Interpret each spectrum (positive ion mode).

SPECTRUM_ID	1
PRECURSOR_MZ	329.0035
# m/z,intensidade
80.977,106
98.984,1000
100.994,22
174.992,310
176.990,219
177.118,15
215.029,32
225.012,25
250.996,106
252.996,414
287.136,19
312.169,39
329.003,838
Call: No confident formula. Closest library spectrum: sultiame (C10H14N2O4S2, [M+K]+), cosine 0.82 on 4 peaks; too weak to name it. It comes off at 0.1 min.

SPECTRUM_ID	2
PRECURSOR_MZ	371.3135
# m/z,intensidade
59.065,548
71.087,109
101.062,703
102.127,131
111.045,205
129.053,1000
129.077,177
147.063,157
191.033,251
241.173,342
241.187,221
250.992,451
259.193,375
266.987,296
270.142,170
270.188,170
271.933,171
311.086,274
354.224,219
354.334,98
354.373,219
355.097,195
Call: By mass alone: 111.045 C6H7O2+, 102.127 C6H16N+. No confident formula. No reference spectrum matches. It comes off at 0.2 min.

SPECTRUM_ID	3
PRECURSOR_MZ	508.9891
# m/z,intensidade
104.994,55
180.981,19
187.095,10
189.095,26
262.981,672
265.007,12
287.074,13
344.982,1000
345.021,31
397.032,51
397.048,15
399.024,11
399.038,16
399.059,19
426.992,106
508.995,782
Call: Reads as inorganic or metal-containing ion. It comes off at 0.4 min.

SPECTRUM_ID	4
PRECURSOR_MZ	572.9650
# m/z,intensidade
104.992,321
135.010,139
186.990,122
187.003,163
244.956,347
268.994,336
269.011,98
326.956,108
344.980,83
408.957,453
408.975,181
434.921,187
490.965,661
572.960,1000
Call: Reads as inorganic or metal-containing ion. It comes off at 0.4 min.

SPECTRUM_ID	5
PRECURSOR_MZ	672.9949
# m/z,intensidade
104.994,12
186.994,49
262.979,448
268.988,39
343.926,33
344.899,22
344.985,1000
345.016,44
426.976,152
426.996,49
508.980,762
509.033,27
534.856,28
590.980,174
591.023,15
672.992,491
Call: Reads as inorganic or metal-containing ion. It comes off at 0.4 min.

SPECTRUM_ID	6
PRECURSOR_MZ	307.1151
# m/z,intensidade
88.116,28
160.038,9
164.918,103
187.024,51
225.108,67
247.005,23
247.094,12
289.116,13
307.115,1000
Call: Tentative composition C14H20NaO6+. It comes off at 0.4 min.

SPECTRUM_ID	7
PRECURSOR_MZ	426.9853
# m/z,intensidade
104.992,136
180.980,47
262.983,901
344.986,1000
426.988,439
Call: Reads as inorganic or metal-containing ion. A better scan would help confirm this. It comes off at 0.4 min.

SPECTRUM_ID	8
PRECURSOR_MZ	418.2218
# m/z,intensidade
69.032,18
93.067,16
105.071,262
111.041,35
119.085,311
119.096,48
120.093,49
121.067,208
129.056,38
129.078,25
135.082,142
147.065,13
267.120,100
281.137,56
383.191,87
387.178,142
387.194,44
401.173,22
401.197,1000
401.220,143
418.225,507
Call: Losses from the precursor: NH3 to 401.197. By mass alone: 105.071 C8H9+. No confident formula. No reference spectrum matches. It comes off at 0.5 min.

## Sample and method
Source given for the study: Homo sapiens
Project: Metabolomics Workbench ST000708 - GNPS - Metabolic effects of weight reduction of very low energy diet vs dietary counseling
Keywords: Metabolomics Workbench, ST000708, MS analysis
